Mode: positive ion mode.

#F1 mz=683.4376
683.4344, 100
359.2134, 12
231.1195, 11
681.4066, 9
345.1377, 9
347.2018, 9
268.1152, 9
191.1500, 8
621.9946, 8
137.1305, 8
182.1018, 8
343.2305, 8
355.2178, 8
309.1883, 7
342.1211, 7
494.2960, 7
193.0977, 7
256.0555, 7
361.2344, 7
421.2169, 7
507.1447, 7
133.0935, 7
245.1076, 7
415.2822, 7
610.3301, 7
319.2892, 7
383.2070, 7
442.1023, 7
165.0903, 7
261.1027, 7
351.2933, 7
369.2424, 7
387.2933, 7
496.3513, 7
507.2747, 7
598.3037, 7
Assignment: Tentative composition C35H64NaO11+. Another ion of the same compound would help confirm this. Confidence 0.71. Retention time: 368 s.

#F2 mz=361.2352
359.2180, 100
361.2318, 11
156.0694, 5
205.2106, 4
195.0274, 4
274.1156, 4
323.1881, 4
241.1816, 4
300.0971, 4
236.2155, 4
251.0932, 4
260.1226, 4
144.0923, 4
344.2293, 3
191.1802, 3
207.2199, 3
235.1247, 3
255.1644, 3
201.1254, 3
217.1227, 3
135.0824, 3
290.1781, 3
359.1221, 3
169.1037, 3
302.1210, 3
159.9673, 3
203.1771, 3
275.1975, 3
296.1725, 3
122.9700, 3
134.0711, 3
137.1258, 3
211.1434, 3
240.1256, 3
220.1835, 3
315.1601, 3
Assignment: Tentative composition C20H34NaO4+. This scan alone may not settle the call. Retention time: 434 s.

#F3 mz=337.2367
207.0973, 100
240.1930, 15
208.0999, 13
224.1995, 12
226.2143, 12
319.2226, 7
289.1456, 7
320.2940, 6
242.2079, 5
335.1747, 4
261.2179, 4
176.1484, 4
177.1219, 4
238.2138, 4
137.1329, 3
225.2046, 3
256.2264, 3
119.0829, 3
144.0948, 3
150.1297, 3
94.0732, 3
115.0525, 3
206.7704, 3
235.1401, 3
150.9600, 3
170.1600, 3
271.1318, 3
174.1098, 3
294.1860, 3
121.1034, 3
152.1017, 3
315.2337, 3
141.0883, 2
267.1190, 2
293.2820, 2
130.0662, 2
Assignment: Tentative composition C20H33O4+. This scan alone may not settle the call. Much of the strong signal is not assigned to this ion. Retention time: 386 s.

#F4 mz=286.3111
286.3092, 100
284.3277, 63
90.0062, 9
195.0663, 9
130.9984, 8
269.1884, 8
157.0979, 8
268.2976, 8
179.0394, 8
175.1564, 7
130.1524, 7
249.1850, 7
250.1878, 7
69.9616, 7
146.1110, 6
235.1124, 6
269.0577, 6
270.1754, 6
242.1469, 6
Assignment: Mass differences fit H2O to 268.2976. Ion formula C18H40NO+; adduct and structure open. This scan alone may not settle the call. Retention time: 420 s.

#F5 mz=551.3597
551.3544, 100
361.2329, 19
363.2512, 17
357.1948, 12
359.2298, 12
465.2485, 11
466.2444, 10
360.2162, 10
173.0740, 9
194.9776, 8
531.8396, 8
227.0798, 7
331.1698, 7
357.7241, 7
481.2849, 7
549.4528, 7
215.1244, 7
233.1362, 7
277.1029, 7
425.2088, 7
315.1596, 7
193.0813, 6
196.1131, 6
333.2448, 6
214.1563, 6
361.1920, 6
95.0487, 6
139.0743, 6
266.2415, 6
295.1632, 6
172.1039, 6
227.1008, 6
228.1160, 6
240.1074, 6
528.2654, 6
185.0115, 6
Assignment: Tentative composition C29H52NaO8+. Another ion of the same compound would help confirm this. Confidence 0.50. Retention time: 375 s.

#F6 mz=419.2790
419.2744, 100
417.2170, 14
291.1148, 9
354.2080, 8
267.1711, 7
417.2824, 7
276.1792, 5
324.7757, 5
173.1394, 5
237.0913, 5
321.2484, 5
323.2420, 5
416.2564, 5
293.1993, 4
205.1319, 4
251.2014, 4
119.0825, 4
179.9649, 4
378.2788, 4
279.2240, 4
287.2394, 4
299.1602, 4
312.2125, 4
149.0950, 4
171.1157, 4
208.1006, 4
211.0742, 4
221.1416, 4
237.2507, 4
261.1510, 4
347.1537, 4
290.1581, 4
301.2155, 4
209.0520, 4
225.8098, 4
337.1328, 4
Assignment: Ion formula C23H40NaO5+; adduct and structure open. Another ion of the same compound would help confirm this. Retention time: 386 s.

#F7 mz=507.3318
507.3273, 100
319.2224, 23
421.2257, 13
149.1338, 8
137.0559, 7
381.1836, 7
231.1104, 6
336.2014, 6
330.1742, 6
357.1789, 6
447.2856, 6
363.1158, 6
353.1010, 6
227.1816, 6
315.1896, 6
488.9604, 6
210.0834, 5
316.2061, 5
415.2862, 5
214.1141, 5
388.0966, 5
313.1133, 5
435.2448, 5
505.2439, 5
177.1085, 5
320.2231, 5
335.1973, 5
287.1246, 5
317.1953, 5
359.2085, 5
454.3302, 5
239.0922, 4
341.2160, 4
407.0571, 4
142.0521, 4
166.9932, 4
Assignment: Tentative composition C29H47O7+. This scan alone may not settle the call. Retention time: 378 s.

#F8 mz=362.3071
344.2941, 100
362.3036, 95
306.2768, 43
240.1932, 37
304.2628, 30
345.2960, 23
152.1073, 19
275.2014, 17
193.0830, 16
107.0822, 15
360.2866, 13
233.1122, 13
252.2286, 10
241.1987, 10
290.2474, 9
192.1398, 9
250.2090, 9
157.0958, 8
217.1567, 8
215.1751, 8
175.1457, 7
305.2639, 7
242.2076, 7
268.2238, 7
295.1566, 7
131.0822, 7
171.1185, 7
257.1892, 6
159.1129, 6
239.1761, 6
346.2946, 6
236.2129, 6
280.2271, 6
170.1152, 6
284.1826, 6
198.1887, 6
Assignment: Mass differences fit H2O to 344.2941. Peaks explained: 344.2941 C23H38NO+, 306.2768 C20H36NO+. Tentative composition C23H40NO2+. Confidence 0.90. Retention time: 387 s.

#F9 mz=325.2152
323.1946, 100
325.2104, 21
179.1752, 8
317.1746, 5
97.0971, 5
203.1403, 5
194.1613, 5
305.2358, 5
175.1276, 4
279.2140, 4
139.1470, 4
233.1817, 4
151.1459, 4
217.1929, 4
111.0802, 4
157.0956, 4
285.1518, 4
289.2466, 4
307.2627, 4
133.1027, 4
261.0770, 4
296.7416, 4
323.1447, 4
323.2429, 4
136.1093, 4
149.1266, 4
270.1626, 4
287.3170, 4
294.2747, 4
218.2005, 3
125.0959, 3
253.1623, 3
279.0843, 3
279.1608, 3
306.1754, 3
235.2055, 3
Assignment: Tentative composition C20H30NaO2+. Another ion of the same compound would help confirm this. Much of the strong signal is not assigned to this ion. Retention time: 449 s.

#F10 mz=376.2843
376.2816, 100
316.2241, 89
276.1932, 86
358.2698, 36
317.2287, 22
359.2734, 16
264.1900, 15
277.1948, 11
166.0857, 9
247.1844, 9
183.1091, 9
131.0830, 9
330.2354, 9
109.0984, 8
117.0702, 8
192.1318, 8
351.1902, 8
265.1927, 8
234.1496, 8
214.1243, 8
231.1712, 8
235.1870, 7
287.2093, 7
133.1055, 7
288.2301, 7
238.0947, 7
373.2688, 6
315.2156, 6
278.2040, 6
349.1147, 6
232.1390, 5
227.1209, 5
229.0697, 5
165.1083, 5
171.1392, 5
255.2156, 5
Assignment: Mass differences fit H2O to 358.2698. C23H38NO3+; most likely C23H37NO3 as [M+H]+. No structure assigned. This scan alone may not settle the call. Confidence 0.82. Retention time: 356 s.
Chance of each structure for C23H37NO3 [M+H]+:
CCCCCCCC(CC=CCCC(=O)NCCc1ccc(O)cc1)OC (in silico), p=9%
N-[2-(4-hydroxyphenyl)ethyl]-14-methoxytetradec-9-enamide, COCCCCC=CCCCCCCCC(=O)NCCc1ccc(O)cc1, p=3%
something else, p=88%

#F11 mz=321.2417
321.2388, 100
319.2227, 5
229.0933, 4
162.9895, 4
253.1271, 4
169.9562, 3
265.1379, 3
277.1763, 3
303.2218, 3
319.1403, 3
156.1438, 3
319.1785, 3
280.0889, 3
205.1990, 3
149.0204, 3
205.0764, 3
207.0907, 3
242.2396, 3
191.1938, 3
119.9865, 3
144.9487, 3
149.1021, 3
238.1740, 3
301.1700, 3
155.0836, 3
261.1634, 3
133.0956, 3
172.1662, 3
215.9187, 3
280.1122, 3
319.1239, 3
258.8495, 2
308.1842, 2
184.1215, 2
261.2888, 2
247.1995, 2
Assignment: Tentative composition C20H33O3+. This scan alone may not settle the call. Retention time: 416 s.

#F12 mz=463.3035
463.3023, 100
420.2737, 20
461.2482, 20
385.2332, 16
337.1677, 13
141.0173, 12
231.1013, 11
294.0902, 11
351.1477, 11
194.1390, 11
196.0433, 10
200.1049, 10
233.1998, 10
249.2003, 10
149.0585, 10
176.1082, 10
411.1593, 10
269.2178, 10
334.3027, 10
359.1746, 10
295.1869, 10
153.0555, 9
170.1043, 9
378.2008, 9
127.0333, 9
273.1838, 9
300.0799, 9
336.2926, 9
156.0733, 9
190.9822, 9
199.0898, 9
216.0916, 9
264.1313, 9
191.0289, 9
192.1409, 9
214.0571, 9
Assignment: Tentative composition C25H44NaO6+. Another ion of the same compound would help confirm this. Retention time: 378 s.

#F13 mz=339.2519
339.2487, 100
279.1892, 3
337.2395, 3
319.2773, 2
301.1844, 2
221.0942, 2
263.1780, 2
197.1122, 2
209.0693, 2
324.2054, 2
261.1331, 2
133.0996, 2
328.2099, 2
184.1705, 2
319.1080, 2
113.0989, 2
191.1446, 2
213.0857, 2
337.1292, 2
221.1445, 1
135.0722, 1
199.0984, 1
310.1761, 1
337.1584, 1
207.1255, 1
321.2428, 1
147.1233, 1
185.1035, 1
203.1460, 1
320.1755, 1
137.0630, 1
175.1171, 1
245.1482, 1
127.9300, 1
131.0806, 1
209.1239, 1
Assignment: Mass differences fit H2O to 321.2428. Tentative composition C20H35O4+. This scan alone may not settle the call. Retention time: 334 s.

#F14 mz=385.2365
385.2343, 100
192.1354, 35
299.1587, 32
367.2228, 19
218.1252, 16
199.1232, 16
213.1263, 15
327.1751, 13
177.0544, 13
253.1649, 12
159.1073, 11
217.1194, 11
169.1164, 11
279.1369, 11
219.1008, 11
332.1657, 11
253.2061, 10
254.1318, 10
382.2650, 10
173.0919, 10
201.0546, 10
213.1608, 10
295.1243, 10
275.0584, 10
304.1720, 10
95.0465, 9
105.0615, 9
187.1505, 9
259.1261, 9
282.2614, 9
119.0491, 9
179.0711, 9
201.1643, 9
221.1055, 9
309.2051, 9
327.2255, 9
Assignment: Mass differences fit H2O to 367.2228. Tentative composition C24H33O4+. This scan alone may not settle the call. Retention time: 379 s.

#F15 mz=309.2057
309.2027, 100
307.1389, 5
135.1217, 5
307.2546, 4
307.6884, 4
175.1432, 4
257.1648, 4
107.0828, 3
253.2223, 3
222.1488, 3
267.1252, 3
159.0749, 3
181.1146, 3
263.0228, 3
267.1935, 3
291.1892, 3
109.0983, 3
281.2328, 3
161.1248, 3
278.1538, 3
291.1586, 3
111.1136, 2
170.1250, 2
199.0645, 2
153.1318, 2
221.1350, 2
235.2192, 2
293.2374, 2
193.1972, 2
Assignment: Mass differences fit C2H2O to 267.1935. Tentative composition C16H30NaO4+. This scan alone may not settle the call. Retention time: 413 s.

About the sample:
Species: Cyanobacteria
Acquired on: maXis
Preparation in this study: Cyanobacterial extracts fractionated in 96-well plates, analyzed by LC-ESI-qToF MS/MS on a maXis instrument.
Method: LC-ESI-qToF MS/MS, maXis
Title: Cyanobacteria
